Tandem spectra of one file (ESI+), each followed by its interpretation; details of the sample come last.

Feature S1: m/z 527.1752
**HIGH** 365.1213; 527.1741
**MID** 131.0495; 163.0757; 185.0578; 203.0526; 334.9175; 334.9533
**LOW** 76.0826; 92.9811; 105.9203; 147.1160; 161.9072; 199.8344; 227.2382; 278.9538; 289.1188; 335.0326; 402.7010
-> Ion formula probably C22H32NaO13+. Estimated probability 0.73. It comes off at 191 s.
Annotated peaks: 527.1741 = C22H32NaO13+ (precursor); 365.1213 = C16H22NaO8+; 203.0526 = C6H12NaO6+; 185.0578 = C10H10NaO2+; 163.0757 = C10H11O2+; 147.1160 = C11H15+; 131.0495 = C9H7O+; 92.9811 = CHO5+

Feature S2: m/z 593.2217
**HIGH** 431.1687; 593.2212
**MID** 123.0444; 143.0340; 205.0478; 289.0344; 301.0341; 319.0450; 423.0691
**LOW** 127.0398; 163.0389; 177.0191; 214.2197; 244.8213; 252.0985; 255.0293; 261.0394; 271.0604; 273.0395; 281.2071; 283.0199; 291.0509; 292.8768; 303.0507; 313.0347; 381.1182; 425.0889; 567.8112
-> Mass differences fit C6H10O5 to 431.1687. Low-mass fragments fit 127.0398 C6H7O3+, 123.0444 C7H7O2+. Formula: undetermined. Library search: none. It comes off at 209 s.

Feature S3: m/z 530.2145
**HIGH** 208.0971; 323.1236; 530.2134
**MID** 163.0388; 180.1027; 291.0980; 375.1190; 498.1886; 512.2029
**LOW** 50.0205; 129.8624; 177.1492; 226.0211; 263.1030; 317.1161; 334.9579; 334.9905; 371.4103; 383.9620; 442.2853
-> Mass differences fit CH4O to 498.1886. Formula candidates: C26H32N3O9+ 0.11. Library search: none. It comes off at 223 s.

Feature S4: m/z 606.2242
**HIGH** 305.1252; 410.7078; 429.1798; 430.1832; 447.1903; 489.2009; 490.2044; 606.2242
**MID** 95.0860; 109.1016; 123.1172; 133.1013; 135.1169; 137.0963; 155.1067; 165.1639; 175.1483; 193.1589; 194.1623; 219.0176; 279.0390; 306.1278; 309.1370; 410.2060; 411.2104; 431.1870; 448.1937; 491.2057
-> Low-mass fragments fit 165.1639 C12H21+, 137.0963 C9H13O+, 135.1169 C10H15+, 133.1013 C10H13+, 123.1172 C9H15+, 109.1016 C8H13+, 95.0860 C7H11+. Formula: undetermined. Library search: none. It comes off at 227 s.

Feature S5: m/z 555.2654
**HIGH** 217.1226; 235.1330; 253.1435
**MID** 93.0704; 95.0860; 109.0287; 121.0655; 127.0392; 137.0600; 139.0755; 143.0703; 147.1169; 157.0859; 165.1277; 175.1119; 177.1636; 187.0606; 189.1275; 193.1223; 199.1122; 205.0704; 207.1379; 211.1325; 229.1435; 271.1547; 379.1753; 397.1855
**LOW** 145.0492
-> Formula candidates: C24H43O14+ 0.86. The first would be C24H42O14 as [M+H]+. Assuming C24H43O14+: assigned ions: 271.1547 C14H23O5+, 253.1435 C14H21O4+, 235.1330 C14H19O3+, 229.1435 C12H21O4+, 217.1226 C14H17O2+, 211.1325 C12H19O3+, 207.1379 C13H19O2+, 205.0704 C8H13O6+, 199.1122 C14H15O+, 193.1223 C12H17O2+, 189.1275 C13H17O+, 187.0606 C8H11O5+, 177.1636 C13H21+, 175.1119 C12H15O+, 165.1277 C11H17O+, 157.0859 C8H13O3+, 147.1169 C11H15+, 145.0492 C6H9O4+, 143.0703 C7H11O3+, 139.0755 C8H11O2+, 137.0600 C8H9O2+, 127.0392 C6H7O3+, 121.0655 C8H9O+, 109.0287 C6H5O2+, 95.0860 C7H11+, 93.0704 C7H9+. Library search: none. It comes off at 253 s.

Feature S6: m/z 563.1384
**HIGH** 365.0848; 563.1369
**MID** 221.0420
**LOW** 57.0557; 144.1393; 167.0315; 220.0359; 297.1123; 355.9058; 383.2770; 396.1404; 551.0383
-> Tentatively COc1cc(C(=O)OCC2OC(Oc3c(OC)cc(C(=O)O)cc3OC)C(O)C(O)C2O)cc(OC)c1O or a related isomer (C24H28O14, [M+Na]+). Class: Tannins. Estimated probability 0.57. It comes off at 254 s.
Ranked candidates for C24H28O14 [M+Na]+: COc1cc(C(=O)OCC2OC(Oc3c(OC)cc(C(=O)O)cc3OC)C(O)C(O)C2O)cc(OC)c1O (57%); COc1cc(C(=O)OCC2OC(OC(=O)c3cc(OC)c(O)c(OC)c3)C(O)C(O)C2O)cc(OC)c1O (12%); none of these (31%)
Annotated peaks: 563.1369 = C24H28NaO14+ (precursor); 365.0848 = C15H18NaO9+; 297.1123 = C18H17O4+; 221.0420 = C9H10NaO5+; 167.0315 = C6H8NaO4+

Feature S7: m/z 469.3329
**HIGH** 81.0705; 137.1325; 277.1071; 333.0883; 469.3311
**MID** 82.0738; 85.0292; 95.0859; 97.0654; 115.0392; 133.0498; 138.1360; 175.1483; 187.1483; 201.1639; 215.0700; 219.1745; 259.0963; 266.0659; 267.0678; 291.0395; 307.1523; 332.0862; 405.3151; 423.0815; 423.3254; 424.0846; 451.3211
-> Ion formula probably C30H45O4+. This scan alone may not settle the call. Estimated probability 0.86. It comes off at 303 s.
Annotated peaks: 469.3311 = C30H45O4+ (precursor); 451.3211 = C30H43O3+ (H2O lost); 423.3254 = C29H43O2+ (CH2O2 lost); 405.3151 = C29H41O+ (CH2O2 + H2O lost); 259.0963 = C15H15O4+; 219.1745 = C15H23O+; 215.0700 = C13H11O3+; 201.1639 = C15H21+; 187.1483 = C14H19+; 175.1483 = C13H19+; 137.1325 = C10H17+; 133.0498 = C5H9O4+; 115.0392 = C5H7O3+; 97.0654 = C6H9O+; 95.0859 = C7H11+; 85.0292 = C4H5O2+; 81.0705 = C6H9+

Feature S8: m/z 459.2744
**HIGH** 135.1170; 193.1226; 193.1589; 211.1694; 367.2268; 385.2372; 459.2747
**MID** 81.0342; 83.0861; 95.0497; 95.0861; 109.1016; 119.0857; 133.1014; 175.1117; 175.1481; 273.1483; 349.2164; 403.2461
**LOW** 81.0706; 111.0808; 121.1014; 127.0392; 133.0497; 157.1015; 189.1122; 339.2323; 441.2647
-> The ion is C27H39O6+. This scan alone may not settle the call. Estimated probability 0.95. It comes off at 306 s.
Annotated peaks: 459.2747 = C27H39O6+ (precursor); 441.2647 = C27H37O5+ (H2O lost); 385.2372 = C24H33O4+ (C3H6O2 lost); 367.2268 = C24H31O3+ (C3H8O3 lost); 349.2164 = C24H29O2+; 339.2323 = C23H31O2+; 273.1483 = C17H21O3+; 211.1694 = C13H23O2+; 193.1589 = C13H21O+; 193.1226 = C12H17O2+; 189.1122 = C9H17O4+; 175.1481 = C13H19+; 175.1117 = C12H15O+; 157.1015 = C12H13+; 135.1170 = C10H15+; 133.1014 = C10H13+; 133.0497 = C5H9O4+; 127.0392 = C6H7O3+; 121.1014 = C9H13+; 119.0857 = C9H11+; 111.0808 = C7H11O+; 109.1016 = C8H13+; 95.0861 = C7H11+; 95.0497 = C6H7O+; 83.0861 = C6H11+; 81.0706 = C6H9+; 81.0342 = C5H5O+

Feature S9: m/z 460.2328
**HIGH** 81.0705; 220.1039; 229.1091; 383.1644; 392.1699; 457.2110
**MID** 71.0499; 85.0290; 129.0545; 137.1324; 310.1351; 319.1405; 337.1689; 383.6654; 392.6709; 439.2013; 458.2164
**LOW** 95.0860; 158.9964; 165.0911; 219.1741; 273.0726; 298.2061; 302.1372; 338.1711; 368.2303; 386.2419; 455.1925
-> Ion formula probably C25H34NO7+. This scan alone may not settle the call. It comes off at 309 s.

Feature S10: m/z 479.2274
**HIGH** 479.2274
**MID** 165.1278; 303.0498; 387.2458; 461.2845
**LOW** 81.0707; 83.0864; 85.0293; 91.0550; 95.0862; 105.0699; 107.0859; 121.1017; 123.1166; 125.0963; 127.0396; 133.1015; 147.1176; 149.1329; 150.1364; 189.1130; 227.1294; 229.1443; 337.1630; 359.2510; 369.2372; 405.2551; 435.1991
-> Ion formula probably C25H35O9+. Estimated probability 0.58. It comes off at 321 s.
Annotated peaks: 479.2274 = C25H35O9+ (precursor); 229.1443 = C12H21O4+; 189.1130 = C9H17O4+; 165.1278 = C11H17O+; 149.1329 = C11H17+; 147.1176 = C11H15+; 133.1015 = C10H13+; 127.0396 = C6H7O3+; 125.0963 = C8H13O+; 123.1166 = C9H15+; 121.1017 = C9H13+; 107.0859 = C8H11+; 105.0699 = C8H9+; 95.0862 = C7H11+; 91.0550 = C7H7+; 85.0293 = C4H5O2+; 83.0864 = C6H11+; 81.0707 = C6H9+

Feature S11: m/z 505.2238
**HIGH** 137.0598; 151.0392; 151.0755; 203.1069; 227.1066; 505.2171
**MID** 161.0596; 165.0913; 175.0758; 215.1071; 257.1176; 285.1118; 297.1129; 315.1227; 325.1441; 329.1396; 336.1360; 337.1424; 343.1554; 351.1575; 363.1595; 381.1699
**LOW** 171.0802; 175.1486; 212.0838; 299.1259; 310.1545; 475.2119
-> Formula candidates: C30H33O7+ 0.20. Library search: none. It comes off at 341 s.

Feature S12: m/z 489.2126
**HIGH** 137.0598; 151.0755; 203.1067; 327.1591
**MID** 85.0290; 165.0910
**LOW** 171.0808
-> Ion formula probably C26H33O9+. Estimated probability 0.89. It comes off at 343 s.
Annotated peaks: 327.1591 = C20H23O4+; 203.1067 = C13H15O2+; 165.0910 = C10H13O2+; 151.0755 = C9H11O2+; 137.0598 = C8H9O2+; 85.0290 = C4H5O2+

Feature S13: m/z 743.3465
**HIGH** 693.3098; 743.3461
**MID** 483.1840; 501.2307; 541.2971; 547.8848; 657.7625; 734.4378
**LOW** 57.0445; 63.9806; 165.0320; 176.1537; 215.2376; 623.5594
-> Ion formula probably C34H56NaO16+. Estimated probability 0.54. It comes off at 361 s.
Annotated peaks: 743.3461 = C34H56NaO16+ (precursor); 541.2971 = C26H46NaO10+; 501.2307 = C22H38NaO11+; 483.1840 = C21H32NaO11+; 215.2376 = C14H31O+; 165.0320 = C10H6NaO+

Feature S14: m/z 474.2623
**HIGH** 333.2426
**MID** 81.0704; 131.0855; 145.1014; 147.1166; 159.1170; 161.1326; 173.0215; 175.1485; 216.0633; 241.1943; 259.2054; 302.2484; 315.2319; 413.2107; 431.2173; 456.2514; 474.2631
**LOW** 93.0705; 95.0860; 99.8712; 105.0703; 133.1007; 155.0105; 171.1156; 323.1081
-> Likely formula C23H40NO7P ([M+H]+, ion C23H41NO7P+). Class: Glycerophospholipids. Estimated probability 0.86. It comes off at 390 s.
Annotated peaks: 474.2631 = C23H41NO7P+ (precursor); 456.2514 = C23H39NO6P+ (H2O lost); 413.2107 = C21H34O6P+ (C2H7NO lost); 333.2426 = C21H33O3+; 315.2319 = C21H31O2+; 302.2484 = C20H32NO+; 259.2054 = C18H27O+; 241.1943 = C18H25+; 216.0633 = C5H15NO6P+; 175.1485 = C13H19+; 173.0215 = C3H10O6P+; 161.1326 = C12H17+; 159.1170 = C12H15+; 155.0105 = C3H8O5P+; 147.1166 = C11H15+; 145.1014 = C11H13+; 131.0855 = C10H11+; 105.0703 = C8H9+; 93.0705 = C7H9+; 81.0704 = C6H9+

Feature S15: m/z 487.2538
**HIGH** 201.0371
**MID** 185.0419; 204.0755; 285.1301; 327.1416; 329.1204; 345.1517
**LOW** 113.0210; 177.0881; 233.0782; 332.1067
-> Ion formula probably C24H39O10+. This scan alone may not settle the call. It comes off at 408 s.

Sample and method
Sample origin: Quercus rubra
MS platform: Orbitrap Fusion
Study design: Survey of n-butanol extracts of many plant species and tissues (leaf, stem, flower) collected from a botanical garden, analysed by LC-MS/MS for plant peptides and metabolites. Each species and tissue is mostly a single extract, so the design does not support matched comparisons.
Setting: botanical garden, adult live plants
Material: leaf
Dataset: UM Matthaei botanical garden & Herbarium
